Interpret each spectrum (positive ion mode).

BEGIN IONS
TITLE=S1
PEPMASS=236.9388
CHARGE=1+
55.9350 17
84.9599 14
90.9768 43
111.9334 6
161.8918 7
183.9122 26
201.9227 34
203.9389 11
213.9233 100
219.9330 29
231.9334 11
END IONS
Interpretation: Likely inorganic or metal-containing ion. Confidence 0.80. It comes off at 8 s.

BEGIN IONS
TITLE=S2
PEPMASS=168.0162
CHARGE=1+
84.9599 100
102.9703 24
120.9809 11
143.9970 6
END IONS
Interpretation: Likely inorganic or metal-containing ion. Confidence 0.80. It comes off at 8 s.

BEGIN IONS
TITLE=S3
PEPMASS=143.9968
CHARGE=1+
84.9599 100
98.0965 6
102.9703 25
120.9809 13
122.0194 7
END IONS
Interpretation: Likely inorganic or metal-containing ion. Confidence 0.80. It comes off at 8 s.

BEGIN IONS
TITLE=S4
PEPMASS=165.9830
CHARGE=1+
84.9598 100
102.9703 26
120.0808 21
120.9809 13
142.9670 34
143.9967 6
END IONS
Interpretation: Likely inorganic or metal-containing ion. Confidence 0.80. It comes off at 9 s.

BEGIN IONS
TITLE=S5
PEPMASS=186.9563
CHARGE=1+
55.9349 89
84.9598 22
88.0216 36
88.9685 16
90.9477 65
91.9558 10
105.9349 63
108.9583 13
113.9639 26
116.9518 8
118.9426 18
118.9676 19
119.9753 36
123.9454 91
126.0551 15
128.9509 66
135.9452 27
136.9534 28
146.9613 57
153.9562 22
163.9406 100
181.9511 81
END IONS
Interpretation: Likely inorganic or metal-containing ion. Confidence 0.80. It comes off at 9 s.

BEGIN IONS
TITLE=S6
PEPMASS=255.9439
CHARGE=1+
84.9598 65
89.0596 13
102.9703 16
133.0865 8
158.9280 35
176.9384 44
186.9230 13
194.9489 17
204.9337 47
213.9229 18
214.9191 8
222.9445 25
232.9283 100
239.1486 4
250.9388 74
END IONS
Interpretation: Likely inorganic or metal-containing ion. Confidence 0.80. It comes off at 9 s.

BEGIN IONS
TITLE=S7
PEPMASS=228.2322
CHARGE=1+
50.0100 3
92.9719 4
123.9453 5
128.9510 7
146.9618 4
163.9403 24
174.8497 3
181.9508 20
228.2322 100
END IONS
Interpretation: Likely inorganic or metal-containing ion. Confidence 0.80. It comes off at 10 s.

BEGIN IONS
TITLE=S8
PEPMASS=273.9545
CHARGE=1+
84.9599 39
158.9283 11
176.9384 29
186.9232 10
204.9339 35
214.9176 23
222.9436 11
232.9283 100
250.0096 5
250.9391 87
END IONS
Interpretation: Likely inorganic or metal-containing ion. Confidence 0.80. It comes off at 10 s.

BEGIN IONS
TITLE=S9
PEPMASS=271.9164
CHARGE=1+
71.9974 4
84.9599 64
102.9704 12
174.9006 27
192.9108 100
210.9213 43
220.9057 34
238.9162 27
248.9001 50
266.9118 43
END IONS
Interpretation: Likely inorganic or metal-containing ion. Confidence 0.80. It comes off at 10 s.

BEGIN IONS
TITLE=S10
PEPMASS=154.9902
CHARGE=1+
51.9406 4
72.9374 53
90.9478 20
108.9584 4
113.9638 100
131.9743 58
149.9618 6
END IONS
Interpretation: Likely inorganic or metal-containing ion. Confidence 0.80. It comes off at 12 s.

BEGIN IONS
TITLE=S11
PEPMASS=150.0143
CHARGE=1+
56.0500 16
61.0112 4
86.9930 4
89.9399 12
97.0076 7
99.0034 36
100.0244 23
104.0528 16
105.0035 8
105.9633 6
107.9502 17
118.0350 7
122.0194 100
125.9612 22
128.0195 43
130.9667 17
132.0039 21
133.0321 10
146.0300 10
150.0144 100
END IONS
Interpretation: Losses from the precursor: H2O to 132.0039, CO to 122.0194. No confident formula. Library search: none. It comes off at 12 s.

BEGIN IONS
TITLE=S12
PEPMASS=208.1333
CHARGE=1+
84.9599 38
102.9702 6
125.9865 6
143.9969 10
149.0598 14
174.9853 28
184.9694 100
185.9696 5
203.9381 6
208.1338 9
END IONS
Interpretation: Tentative composition C12H18NO2+. Some main peaks are unassigned, so the spectrum may be mixed. It comes off at 12 s.

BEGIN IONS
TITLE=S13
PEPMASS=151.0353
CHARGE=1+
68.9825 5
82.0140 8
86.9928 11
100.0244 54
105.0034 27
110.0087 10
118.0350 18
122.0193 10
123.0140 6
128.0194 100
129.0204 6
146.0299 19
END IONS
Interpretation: Likely magnesium adduct ion: MgC5H7N2O2+. Confidence 0.79. It comes off at 12 s.

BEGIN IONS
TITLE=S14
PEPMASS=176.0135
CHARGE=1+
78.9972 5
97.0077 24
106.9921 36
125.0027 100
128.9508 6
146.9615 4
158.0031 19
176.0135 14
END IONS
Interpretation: Likely inorganic or metal-containing ion. This scan alone may not settle the call. Confidence 0.78. It comes off at 13 s.

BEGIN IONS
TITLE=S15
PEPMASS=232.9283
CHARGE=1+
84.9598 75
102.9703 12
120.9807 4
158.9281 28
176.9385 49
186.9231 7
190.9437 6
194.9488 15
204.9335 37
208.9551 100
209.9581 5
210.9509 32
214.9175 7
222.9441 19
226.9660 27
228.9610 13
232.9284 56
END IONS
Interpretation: Likely inorganic or metal-containing ion. Confidence 0.80. It comes off at 13 s.

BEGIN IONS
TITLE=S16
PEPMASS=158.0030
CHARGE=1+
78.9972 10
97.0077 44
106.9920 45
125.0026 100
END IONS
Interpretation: Likely inorganic or metal-containing ion. This scan alone may not settle the call. Confidence 0.73. It comes off at 13 s.

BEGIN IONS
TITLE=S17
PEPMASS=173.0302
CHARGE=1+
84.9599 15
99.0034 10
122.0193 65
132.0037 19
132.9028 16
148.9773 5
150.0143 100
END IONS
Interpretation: Likely inorganic or metal-containing ion. This scan alone may not settle the call. Confidence 0.77. It comes off at 13 s.

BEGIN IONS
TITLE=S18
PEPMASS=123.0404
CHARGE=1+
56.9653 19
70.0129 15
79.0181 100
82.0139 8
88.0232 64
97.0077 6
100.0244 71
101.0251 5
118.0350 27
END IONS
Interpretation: Likely magnesium adduct ion: MgC4H7N2O+. This scan alone may not settle the call. Confidence 0.85. It comes off at 13 s.

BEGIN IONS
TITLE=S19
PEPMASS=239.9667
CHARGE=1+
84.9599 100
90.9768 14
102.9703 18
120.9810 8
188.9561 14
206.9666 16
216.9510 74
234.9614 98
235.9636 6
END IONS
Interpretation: Likely inorganic or metal-containing ion. Confidence 0.80. It comes off at 14 s.

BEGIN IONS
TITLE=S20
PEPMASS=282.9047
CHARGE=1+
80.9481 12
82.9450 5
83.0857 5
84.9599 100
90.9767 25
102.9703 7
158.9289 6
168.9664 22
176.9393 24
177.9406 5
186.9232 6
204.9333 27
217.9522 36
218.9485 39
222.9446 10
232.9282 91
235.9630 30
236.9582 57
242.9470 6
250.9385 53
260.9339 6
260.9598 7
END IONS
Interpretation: Likely inorganic or metal-containing ion. Confidence 0.80. It comes off at 14 s.

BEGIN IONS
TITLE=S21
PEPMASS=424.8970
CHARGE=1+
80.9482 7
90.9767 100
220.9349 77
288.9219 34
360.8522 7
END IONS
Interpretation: Likely inorganic or metal-containing ion. This scan alone may not settle the call. Confidence 0.76. It comes off at 15 s.

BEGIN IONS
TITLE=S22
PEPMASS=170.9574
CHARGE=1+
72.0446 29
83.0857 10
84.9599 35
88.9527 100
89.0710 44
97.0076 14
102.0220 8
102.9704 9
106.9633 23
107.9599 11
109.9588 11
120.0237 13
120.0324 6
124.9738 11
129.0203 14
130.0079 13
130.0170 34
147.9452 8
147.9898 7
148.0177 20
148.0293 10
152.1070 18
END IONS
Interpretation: Likely inorganic or metal-containing ion. This scan alone may not settle the call. Confidence 0.78. It comes off at 16 s.
